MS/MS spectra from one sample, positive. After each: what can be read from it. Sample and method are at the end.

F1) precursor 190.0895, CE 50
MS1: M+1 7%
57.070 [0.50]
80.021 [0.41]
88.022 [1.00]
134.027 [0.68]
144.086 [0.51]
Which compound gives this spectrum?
C8H16NO2S+; most likely C8H15NO2S as [M+H]+. No structure assigned. Class: Carboxylic acids and derivatives. Estimated probability 0.80. Elutes at 2.4 min.
Peak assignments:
134.027 C4H8NO2S+
88.022 C3H6NS+
57.070 C4H9+

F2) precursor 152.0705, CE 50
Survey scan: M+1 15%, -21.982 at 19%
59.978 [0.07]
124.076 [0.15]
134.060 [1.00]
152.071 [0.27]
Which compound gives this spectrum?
Ion formula C8H10NO2+; adduct and structure open. Estimated probability 1.00. Elutes at 2.4 min.
Peak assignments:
152.071 precursor
134.060 C8H8NO+
124.076 C7H10NO+
Candidates, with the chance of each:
pyridoxine, Cc1ncc(CO)c(CO)c1O as [M+H-H2O]+: 0.30
2-Amino-3-methylbenzoic acid, Cc1cccc(C(=O)O)c1N as [M+H]+: 0.04
other: 0.66

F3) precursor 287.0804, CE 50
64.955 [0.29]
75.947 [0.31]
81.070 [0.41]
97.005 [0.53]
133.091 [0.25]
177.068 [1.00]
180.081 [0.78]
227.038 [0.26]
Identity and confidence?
[M+H]+ of C9H20O6P2; best candidate, uncertain: CCC1(COP(C)(=O)OC)COP(C)(=O)OC1. This scan alone may not settle the call. Estimated probability 0.65. Elutes at 2.5 min.
Peak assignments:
177.068 C7H14O3P+
97.005 CH6O3P+
81.070 C6H9+
Candidates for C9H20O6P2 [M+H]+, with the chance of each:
CCC1(COP(C)(=O)OC)COP(C)(=O)OC1: 0.65
other: 0.35

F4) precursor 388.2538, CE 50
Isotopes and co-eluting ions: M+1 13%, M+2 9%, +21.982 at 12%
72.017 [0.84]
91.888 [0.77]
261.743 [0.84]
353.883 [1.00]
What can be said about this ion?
Best ion formula, uncertain: C16H38NO9+. This scan alone may not settle the call. Some main peaks are unassigned, so the spectrum may be mixed. Elutes at 2.5 min.

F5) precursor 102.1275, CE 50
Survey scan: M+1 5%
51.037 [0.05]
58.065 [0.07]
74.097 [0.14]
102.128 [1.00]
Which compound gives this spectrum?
C6H16N+; most likely C6H15N as [M+H]+. No structure assigned. Class: Organonitrogen compounds. Estimated probability 0.84. Elutes at 2.5 min.
Peak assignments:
102.128 precursor
74.097 C4H12N+
58.065 C3H8N+
Candidates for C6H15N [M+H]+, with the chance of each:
Triethylamine, CCN(CC)CC: 0.41
hexylamine, CCCCCCN: 0.18
methanidyl(pentan-2-yl)azanium, [CH2-][NH2+]C(C)CCC: 0.06
other: 0.35

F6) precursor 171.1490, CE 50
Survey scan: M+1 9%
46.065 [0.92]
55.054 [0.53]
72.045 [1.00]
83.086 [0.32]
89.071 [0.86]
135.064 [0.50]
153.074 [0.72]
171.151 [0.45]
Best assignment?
C9H19N2O+; most likely C9H18N2O as [M+H]+. No structure assigned. Estimated probability 0.83. Elutes at 2.5 min.
Peak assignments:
171.151 precursor
89.071 C3H9N2O+
83.086 C6H11+
72.045 C3H6NO+
55.054 C4H7+
46.065 C2H8N+
Candidates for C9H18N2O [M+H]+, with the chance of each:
3-Cyclohexyl-1,1-dimethylurea, CN(C)C(=O)NC1CCCCC1: 0.24
other: 0.76

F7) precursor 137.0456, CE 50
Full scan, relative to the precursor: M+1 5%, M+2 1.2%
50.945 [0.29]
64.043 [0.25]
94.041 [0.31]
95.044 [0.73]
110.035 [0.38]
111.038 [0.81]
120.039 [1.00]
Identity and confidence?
Best ion formula, uncertain: C5H5N4O+. Some main peaks are unassigned, so the spectrum may be mixed. Elutes at 2.5 min.

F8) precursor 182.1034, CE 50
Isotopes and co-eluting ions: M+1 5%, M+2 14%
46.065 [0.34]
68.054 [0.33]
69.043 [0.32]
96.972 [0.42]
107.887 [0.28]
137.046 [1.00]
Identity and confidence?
Ion formula C7H12N5O+; adduct and structure open. This scan alone may not settle the call. Elutes at 2.5 min.

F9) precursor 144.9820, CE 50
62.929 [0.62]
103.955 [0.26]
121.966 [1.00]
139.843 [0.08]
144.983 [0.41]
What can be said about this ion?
Likely inorganic or metal-containing ion. Estimated probability 0.65. Elutes at 2.5 min.

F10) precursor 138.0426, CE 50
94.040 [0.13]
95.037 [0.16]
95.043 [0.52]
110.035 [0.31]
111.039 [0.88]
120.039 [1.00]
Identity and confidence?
Unassigned. The spectrum may be mixed. Elutes at 2.5 min.

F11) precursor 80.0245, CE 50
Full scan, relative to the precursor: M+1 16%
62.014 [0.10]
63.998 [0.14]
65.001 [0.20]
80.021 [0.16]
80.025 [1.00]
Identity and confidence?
Ion formula C2H7OS+; adduct and structure open. The selected precursor is its M+1 isotope peak. Elutes at 2.4 min.

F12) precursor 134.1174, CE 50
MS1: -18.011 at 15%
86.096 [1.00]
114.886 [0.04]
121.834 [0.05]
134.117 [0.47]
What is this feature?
C6H16NO2+; most likely C6H15NO2 as [M+H]+. No structure assigned. Estimated probability 0.89. Elutes at 2.5 min.
Peak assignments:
134.117 precursor
86.096 C5H12N+

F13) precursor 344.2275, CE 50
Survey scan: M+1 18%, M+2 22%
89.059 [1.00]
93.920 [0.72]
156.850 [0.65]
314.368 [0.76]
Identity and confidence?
[M+NH4]+ of C14H30O8, probably heptaethylene glycol, OCCOCCOCCOCCOCCOCCOCCO. Some main peaks are unassigned, so the spectrum may be mixed. Elutes at 2.5 min.

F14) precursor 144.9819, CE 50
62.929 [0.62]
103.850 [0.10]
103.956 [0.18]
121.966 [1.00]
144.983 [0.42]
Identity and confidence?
Likely inorganic or metal-containing ion. Estimated probability 0.65. Elutes at 2.5 min.

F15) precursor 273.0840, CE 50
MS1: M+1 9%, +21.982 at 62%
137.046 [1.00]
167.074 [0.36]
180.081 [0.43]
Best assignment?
Best ion formula, uncertain: C10H9N8O2+. Estimated probability 0.89. Elutes at 2.5 min.
Peak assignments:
137.046 C5H5N4O+

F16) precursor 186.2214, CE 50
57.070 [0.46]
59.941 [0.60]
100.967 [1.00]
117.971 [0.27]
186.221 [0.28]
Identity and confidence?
Best ion formula, uncertain: C12H28N+. Some main peaks are unassigned, so the spectrum may be mixed. The spectrum may be mixed. Elutes at 2.5 min.

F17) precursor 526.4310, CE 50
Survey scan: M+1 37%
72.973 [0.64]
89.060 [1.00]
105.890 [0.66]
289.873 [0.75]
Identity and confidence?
Best ion formula, uncertain: C27H60NO8+. This scan alone may not settle the call. Some main peaks are unassigned, so the spectrum may be mixed. Elutes at 2.5 min.

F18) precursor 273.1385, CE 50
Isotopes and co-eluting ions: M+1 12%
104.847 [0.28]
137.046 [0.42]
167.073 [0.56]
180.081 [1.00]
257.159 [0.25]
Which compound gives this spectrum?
Best ion formula, uncertain: C19H17N2+. This scan alone may not settle the call. Estimated probability 0.88. Elutes at 2.5 min.
Peak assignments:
180.081 C13H10N+
167.073 C12H9N+•
Candidates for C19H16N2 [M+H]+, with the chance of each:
N,N'-diphenylbenzenecarboximidamide, c1ccc(N=C(Nc2ccccc2)c2ccccc2)cc1: 0.22
N-(benzhydrylideneamino)aniline, c1ccc(NN=C(c2ccccc2)c2ccccc2)cc1: 0.04
other: 0.74

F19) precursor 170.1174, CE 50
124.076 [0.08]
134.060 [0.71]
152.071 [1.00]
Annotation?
Best ion formula, uncertain: C9H16NO2+. This scan alone may not settle the call. Some main peaks are unassigned, so the spectrum may be mixed. The spectrum may be mixed. Elutes at 2.5 min.

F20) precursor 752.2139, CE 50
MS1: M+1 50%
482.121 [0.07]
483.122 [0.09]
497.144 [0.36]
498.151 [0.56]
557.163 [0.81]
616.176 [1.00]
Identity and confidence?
Tentative formulas, best first: C32H38N3O18+ (score 0.53, explains 91%). If right, neutral C32H37N3O18, [M+H]+. Under C32H38N3O18+: peaks explained: 616.176 C28H30N3O13+, 498.151 C24H24N3O9+, 497.144 C26H25O10+. Elutes at 2.5 min.

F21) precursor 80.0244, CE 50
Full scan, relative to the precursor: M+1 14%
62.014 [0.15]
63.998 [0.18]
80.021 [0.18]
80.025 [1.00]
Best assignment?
[M+H]+ of C2H6OS, probably Dimethyl sulfoxide, C[S+](C)[O-]. The selected precursor is its M+1 isotope peak. Estimated probability 0.84. Elutes at 2.5 min.

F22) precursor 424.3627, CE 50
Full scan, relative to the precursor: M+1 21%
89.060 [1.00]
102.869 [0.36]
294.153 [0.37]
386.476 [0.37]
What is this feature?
[M+NH4]+ of C22H46O6; a weak lead is Laureth-5, CCCCCCCCCCCCOCCOCCOCCOCCOCCO or something close to it. Some main peaks are unassigned, so the spectrum may be mixed. Elutes at 2.5 min.

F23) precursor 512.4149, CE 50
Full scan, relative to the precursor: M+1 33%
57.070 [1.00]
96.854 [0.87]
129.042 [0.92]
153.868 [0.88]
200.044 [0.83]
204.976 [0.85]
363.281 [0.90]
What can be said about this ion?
Best ion formula, uncertain: C26H58NO8+. This scan alone may not settle the call. Some main peaks are unassigned, so the spectrum may be mixed. Elutes at 2.5 min.

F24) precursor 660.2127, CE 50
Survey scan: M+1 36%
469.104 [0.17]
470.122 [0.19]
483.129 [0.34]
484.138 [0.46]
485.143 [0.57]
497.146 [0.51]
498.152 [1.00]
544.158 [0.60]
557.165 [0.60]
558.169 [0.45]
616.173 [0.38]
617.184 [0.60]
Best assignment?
Unassigned. Elutes at 2.5 min.

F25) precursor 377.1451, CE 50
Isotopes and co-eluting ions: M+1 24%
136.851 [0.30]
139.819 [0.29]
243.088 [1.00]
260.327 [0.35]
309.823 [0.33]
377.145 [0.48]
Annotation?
[M+H]+ of C17H20N4O6, probably Riboflavin, Cc1cc2nc3c(=O)[nH]c(=O)nc-3n(CC(O)C(O)C(O)CO)c2cc1C. Elutes at 2.5 min.

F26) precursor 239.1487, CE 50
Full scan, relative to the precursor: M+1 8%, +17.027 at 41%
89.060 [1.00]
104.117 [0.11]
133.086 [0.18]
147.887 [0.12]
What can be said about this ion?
[M+H]+ of C10H22O6; best candidate, uncertain: pentaethylene glycol, OCCOCCOCCOCCOCCO. Estimated probability 0.52. Elutes at 2.5 min.
Peak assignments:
133.086 C6H13O3+
89.060 C4H9O2+
Candidates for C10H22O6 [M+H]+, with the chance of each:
pentaethylene glycol, OCCOCCOCCOCCOCCO: 0.52
other: 0.48

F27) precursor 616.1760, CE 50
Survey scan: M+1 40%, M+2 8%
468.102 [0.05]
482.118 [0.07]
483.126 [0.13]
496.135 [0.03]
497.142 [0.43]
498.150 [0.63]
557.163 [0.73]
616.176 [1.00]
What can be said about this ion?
Tentative formulas, best first: C28H30N3O13+ (score 0.39, explains 96%). Elutes at 2.5 min.

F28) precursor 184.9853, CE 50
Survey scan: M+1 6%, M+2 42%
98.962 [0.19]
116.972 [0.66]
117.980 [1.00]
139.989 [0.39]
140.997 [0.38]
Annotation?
Likely inorganic or metal-containing ion. Estimated probability 0.80. Elutes at 2.5 min.

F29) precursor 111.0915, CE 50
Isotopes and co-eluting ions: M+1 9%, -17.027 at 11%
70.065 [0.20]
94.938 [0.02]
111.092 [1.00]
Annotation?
Ion formula C6H11N2+; adduct and structure open. This scan alone may not settle the call. Estimated probability 0.97. Elutes at 2.5 min.
Peak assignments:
111.092 precursor
70.065 C4H8N+

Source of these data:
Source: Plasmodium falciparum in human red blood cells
Instrument: Thermo Orbitrap Exploris 240
Sample: strain: PfD7-GFP; time: 8 h; material: red blood cells; dose: 41 µM; health: infected; chromatography: HILIC; Atlantis Premier BEH Z-HILIC (100 x 2.1mm, 1.7um)
Dataset: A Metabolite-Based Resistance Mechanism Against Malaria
